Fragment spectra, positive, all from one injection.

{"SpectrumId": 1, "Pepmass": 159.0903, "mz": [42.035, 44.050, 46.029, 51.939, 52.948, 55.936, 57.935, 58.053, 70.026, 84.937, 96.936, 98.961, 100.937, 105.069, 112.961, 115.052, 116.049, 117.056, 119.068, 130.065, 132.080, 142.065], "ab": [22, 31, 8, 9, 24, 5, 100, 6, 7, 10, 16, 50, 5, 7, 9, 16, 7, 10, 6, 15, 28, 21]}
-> Precursor loses HCN to 132.080. Small ions: 142.065 C10H8N+, 132.080 C9H10N+, 130.065 C9H8N+, 116.049 C8H6N+, 105.069 C8H9+. No confident formula. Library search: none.

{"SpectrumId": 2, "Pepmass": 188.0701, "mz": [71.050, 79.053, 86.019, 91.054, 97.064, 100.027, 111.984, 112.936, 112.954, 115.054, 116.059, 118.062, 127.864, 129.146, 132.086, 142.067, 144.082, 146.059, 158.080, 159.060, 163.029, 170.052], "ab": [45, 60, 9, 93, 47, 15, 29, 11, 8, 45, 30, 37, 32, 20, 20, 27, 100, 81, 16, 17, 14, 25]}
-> Ion formula C11H10NO2+; adduct and structure open.

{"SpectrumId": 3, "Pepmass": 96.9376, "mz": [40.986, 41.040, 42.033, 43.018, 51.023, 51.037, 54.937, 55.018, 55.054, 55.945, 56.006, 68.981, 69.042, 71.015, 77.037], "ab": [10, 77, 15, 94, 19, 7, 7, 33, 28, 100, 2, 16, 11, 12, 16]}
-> No confident formula. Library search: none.

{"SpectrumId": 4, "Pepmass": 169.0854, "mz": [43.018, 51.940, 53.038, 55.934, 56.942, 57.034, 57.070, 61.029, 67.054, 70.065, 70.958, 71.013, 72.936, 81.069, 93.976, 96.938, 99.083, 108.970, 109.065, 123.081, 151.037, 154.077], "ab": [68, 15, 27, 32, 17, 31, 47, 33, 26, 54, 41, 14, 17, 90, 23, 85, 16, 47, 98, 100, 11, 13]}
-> Precursor loses CH2O2 to 123.081, C2H4O2 to 109.065. Small ions: 123.081 C8H11O+, 109.065 C7H9O+, 81.069 C6H9+, 71.013 C3H3O2+, 67.054 C5H7+, 57.070 C4H9+, 57.034 C3H5O+, 53.038 C4H5+, 43.018 C2H3O+. No confident formula. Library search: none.

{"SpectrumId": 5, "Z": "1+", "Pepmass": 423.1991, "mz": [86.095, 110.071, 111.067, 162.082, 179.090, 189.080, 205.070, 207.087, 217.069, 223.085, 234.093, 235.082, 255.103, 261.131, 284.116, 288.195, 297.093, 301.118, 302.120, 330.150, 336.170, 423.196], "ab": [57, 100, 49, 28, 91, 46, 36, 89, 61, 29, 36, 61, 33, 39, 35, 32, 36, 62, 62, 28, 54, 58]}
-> Small ions: 110.071 C5H8N3+. No confident formula. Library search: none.

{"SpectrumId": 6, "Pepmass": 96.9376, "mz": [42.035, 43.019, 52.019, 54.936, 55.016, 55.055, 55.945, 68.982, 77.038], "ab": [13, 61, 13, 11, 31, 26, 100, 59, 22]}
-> Likely inorganic or metal-containing ion.

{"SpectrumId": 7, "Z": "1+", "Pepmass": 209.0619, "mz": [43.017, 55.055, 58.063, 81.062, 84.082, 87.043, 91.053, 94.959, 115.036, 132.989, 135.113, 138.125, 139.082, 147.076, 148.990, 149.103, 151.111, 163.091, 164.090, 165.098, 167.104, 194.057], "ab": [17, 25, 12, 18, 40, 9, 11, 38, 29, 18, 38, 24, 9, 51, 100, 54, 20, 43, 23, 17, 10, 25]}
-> Small ions: 55.055 C4H7+, 43.017 C2H3O+. No confident formula. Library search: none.

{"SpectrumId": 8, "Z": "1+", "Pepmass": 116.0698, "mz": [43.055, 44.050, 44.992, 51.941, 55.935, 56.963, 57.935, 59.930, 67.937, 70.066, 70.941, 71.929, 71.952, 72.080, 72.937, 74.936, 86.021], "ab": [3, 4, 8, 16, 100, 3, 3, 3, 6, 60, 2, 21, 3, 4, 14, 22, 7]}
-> Ion formula C5H10NO2+; adduct and structure open. Some main peaks are unassigned, so the spectrum may be mixed.

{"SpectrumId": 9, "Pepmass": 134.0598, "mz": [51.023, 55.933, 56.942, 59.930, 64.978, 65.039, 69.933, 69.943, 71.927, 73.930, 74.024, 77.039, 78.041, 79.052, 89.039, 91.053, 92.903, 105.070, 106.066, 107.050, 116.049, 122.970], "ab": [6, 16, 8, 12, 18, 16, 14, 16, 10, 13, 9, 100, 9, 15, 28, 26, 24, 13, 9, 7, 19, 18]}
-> C8H8NO+; most likely C8H7NO as [M+H]+. No structure assigned. Some main peaks are unassigned, so the spectrum may be mixed.

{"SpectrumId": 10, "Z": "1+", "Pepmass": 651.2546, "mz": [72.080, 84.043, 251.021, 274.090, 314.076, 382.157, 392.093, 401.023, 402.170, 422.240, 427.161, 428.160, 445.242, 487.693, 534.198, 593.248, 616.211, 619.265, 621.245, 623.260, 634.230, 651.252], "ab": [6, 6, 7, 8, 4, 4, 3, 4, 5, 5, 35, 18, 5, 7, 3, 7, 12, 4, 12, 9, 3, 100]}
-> Precursor loses CO to 623.260, CH2O to 621.245. Small ions: 72.080 C4H10N+. No confident formula. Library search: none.

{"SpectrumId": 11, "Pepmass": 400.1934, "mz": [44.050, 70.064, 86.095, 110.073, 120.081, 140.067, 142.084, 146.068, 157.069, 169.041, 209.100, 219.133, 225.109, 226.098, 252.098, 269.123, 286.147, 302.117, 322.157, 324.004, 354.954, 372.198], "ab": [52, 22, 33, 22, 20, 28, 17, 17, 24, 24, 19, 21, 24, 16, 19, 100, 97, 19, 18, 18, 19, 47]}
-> Precursor loses CO to 372.198. Small ions: 120.081 C8H10N+, 44.050 C2H6N+. No confident formula. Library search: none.

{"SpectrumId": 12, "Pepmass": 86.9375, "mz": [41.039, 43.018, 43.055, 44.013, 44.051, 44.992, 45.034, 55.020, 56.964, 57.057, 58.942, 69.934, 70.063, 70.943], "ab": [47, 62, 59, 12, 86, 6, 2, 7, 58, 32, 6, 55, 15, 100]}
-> No confident formula. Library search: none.

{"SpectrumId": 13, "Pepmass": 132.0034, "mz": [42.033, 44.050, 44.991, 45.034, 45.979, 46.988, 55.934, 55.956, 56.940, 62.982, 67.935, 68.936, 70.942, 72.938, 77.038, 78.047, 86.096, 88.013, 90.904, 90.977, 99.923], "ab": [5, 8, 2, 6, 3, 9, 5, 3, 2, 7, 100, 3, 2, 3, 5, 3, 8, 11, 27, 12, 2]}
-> Likely inorganic or metal-containing ion.

{"SpectrumId": 14, "Pepmass": 366.2054, "mz": [43.054, 60.046, 70.066, 83.049, 84.082, 86.096, 97.063, 100.113, 112.087, 128.087, 144.081, 167.081, 175.116, 187.101, 189.086, 192.989, 260.979, 281.159, 296.876, 302.096, 356.238, 358.185], "ab": [11, 17, 15, 14, 11, 100, 14, 15, 8, 9, 10, 11, 12, 11, 10, 8, 8, 11, 7, 9, 13, 14], "ann": ["C3H7+", "", "C4H8N+", "C5H7O+", "", "C5H12N+", "", "C6H14N+", "", "", "C10H10N+", "", "", "", "", "", "", "", "", "", "", ""]}
-> Ion formula probably C23H28NO3+.

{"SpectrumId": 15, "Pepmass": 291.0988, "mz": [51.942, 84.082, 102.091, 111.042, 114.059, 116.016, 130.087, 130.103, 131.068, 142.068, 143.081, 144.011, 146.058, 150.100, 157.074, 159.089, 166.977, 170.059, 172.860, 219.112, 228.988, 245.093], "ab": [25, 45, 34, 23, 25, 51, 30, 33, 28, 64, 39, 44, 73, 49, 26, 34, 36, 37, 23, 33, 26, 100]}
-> Precursor loses CH2O2 to 245.093. Small ions: 143.081 C6H11N2O2+. No confident formula. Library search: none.

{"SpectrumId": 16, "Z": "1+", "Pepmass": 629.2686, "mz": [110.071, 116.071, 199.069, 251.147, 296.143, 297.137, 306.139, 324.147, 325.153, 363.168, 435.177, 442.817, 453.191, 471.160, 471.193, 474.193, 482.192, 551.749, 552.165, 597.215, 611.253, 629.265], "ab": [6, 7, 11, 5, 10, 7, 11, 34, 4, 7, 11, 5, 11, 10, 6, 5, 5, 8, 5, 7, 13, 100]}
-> Small ions: 116.071 C5H10NO2+, 110.071 C5H8N3+. No confident formula. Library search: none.

{"SpectrumId": 17, "Pepmass": 350.1712, "mz": [70.029, 70.066, 116.071, 120.080, 121.083, 157.095, 162.090, 195.112, 203.101, 207.113, 213.085, 235.105, 239.112, 251.085, 266.081, 269.081, 274.980, 283.134, 291.180, 298.124, 333.202, 340.085], "ab": [3, 13, 100, 46, 7, 4, 3, 6, 9, 30, 3, 8, 10, 4, 4, 7, 4, 4, 5, 5, 5, 6], "ann": ["", "C4H8N+", "C5H10NO2+", "C8H10N+", "", "", "", "C10H15N2O2+", "", "C11H15N2O2+", "", "", "", "", "", "", "", "", "", "", "", ""]}
-> C17H24N3O5+; most likely C17H23N3O5 as [M+H]+. No structure assigned. Class: Carboxylic acids and derivatives.
Possible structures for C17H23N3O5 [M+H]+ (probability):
  Ser-Phe-Pro, NC(CO)C(=O)NC(Cc1ccccc1)C(=O)N1CCCC1C(=O)O: 0.20
  Phe-Ser-Pro, NC(Cc1ccccc1)C(=O)NC(CO)C(=O)N1CCCC1C(=O)O: 0.13
  Tyr-Ala-Pro, CC(NC(=O)C(N)Cc1ccc(O)cc1)C(=O)N1CCCC1C(=O)O: 0.06
  Ala-Tyr-Pro, CC(N)C(=O)NC(Cc1ccc(O)cc1)C(=O)N1CCCC1C(=O)O: 0.05
  not listed: 0.56

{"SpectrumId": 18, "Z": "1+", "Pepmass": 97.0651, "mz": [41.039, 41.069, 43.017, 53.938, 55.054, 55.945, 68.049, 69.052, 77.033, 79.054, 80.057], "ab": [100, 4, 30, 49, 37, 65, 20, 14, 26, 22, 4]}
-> Precursor loses H2O to 79.054, C2H2O to 55.054. Small ions: 79.054 C6H7+, 55.054 C4H7+, 43.017 C2H3O+, 41.039 C3H5+. No confident formula. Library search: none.

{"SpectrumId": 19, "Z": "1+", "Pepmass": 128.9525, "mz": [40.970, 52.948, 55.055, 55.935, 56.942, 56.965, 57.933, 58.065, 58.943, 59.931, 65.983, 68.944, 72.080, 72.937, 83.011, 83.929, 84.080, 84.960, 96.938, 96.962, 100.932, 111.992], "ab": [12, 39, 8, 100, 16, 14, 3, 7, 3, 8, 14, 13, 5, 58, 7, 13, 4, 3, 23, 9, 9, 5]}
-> Likely inorganic or metal-containing ion.

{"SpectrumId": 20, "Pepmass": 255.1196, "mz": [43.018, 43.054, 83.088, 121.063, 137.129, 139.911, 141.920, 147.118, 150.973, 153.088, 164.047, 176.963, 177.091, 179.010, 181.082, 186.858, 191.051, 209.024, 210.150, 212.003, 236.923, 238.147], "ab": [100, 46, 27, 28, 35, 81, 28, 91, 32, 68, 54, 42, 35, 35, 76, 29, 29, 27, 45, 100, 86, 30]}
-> Small ions: 43.054 C3H7+, 43.018 C2H3O+. No confident formula. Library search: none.

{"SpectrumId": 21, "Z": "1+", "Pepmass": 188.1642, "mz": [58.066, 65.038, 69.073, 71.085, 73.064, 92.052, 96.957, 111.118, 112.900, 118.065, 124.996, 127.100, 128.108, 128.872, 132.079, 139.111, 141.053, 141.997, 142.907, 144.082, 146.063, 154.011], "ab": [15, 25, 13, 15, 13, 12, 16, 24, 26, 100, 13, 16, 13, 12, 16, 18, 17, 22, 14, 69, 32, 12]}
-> Ion formula probably C10H22NO2+. Some main peaks are unassigned, so the spectrum may be mixed.

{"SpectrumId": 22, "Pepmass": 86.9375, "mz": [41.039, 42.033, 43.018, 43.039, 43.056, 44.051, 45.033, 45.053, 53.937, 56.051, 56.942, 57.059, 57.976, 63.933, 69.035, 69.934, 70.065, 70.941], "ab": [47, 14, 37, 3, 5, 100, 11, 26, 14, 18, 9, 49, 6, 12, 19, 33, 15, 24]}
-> No confident formula. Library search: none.

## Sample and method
Species: Homo sapiens
Mass spectrometer: 6545 Q-TOF LC/MS
Study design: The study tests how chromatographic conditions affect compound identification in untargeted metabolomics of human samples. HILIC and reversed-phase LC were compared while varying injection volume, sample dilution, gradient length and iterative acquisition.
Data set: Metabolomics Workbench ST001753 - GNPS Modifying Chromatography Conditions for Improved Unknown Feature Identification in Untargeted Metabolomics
